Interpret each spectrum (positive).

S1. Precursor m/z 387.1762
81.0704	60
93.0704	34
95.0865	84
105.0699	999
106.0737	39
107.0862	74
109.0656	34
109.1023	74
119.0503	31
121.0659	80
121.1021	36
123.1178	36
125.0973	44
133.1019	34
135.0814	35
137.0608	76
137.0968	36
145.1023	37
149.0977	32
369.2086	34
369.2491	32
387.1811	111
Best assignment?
Low-mass fragments fit 107.0862 C8H11+, 105.0699 C8H9+, 95.0865 C7H11+, 81.0704 C6H9+. No formula scored well. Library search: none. It comes off at 254 s.

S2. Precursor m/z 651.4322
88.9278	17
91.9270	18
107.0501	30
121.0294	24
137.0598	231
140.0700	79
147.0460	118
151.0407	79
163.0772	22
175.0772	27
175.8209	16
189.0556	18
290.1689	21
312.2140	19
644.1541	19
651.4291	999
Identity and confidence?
Composition C31H64NaO12+; not identified further. This ion alone may not settle the call. It comes off at 253 s.

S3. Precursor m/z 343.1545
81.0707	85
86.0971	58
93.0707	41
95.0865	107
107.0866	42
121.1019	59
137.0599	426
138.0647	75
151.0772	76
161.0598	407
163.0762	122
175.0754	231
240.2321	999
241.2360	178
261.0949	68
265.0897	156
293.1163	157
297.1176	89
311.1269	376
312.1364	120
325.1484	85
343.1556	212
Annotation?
Best ion formula, uncertain: C20H23O5+. It comes off at 255 s.
Assigned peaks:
343.1556: C20H23O5+ precursor
312.1364: C19H20O4+•
311.1269: C19H19O4+ (loss of CH4O)
293.1163: C19H17O3+ (loss of CH6O2)
175.0754: C11H11O2+
163.0762: C10H11O2+
161.0598: C10H9O2+
137.0599: C8H9O2+
121.1019: C9H13+
107.0866: C8H11+
95.0865: C7H11+
93.0707: C7H9+
81.0707: C6H9+

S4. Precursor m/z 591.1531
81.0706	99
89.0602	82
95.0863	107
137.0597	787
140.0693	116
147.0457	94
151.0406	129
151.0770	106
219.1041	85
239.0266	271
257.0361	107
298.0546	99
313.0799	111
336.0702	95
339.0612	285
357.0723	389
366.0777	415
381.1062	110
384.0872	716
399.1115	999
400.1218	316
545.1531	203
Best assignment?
Low-mass fragments fit 95.0863 C7H11+, 89.0602 C4H9O2+, 81.0706 C6H9+. No formula scored well. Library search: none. It comes off at 260 s.

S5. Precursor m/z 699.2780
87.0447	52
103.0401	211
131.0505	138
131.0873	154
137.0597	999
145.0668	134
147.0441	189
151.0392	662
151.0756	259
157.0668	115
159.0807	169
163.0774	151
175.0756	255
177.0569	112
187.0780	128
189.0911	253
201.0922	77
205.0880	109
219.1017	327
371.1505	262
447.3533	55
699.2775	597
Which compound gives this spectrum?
Best ion formula, uncertain: C40H43O11+. It comes off at 272 s.
Assigned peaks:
699.2775: C40H43O11+ precursor
371.1505: C21H23O6+
219.1017: C13H15O3+
201.0922: C13H13O2+
189.0911: C12H13O2+
175.0756: C11H11O2+
159.0807: C11H11O+
151.0756: C9H11O2+
151.0392: C8H7O3+
147.0441: C9H7O2+
137.0597: C8H9O2+
87.0447: C4H7O2+

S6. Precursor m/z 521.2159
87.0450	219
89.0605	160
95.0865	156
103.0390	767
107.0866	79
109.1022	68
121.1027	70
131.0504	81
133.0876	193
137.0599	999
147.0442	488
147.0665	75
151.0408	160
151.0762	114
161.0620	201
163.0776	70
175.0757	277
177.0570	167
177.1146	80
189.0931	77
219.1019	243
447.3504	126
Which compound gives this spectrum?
Low-mass fragments fit 151.0762 C9H11O2+, 103.0390 C4H7O3+, 89.0605 C4H9O2+, 87.0450 C4H7O2+. Commonly read as 89.0605 (polyethylene glycol unit), though other structures fit. No formula scored well. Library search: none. It comes off at 276 s.

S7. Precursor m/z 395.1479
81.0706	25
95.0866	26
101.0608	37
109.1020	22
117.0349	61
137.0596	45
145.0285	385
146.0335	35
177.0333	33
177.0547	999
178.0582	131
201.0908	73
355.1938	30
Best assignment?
Likely formula C23H22O6 ([M+H]+, ion C23H23O6+). Likely class: Cinnamic acids and derivatives. It comes off at 262 s.
Assigned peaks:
201.0908: C13H13O2+
177.0547: C10H9O3+
145.0285: C9H5O2+
137.0596: C8H9O2+

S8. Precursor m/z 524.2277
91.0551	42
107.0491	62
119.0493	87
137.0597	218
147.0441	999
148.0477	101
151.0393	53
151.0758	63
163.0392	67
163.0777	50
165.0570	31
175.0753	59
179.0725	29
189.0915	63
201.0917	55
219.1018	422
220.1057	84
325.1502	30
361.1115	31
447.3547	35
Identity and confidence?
[M+NH4]+ of C29H30O8; probably Lariciresinol p-coumarate, COc1cc(CC2COC(c3ccc(O)c(OC)c3)C2COC(=O)C=Cc2ccc(O)cc2)ccc1O or a near isomer. It comes off at 241 s.
Ranked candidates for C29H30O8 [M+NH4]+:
Lariciresinol p-coumarate, COc1cc(CC2COC(c3ccc(O)c(OC)c3)C2COC(=O)C=Cc2ccc(O)cc2)ccc1O, p=0.30
COc1ccc(C2OCC(Cc3ccc(O)c(OC)c3)C2COC(=O)C=Cc2ccc(O)cc2)cc1O (in silico), p=0.03
none of these, p=0.67
Assigned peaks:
219.1018: C13H15O3+
201.0917: C13H13O2+
189.0915: C12H13O2+
175.0753: C11H11O2+
163.0392: C9H7O3+
151.0758: C9H11O2+
151.0393: C8H7O3+
147.0441: C9H7O2+
137.0597: C8H9O2+
119.0493: C8H7O+
107.0491: C7H7O+
91.0551: C7H7+

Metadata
Organism or sample type: Zea mays with Bacillus subtilis
MS platform: Q-Exactive
Preparation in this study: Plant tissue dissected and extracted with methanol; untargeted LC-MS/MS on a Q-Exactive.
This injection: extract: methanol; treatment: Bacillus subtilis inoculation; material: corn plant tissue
Title: Corn-Bacillus Interaction V
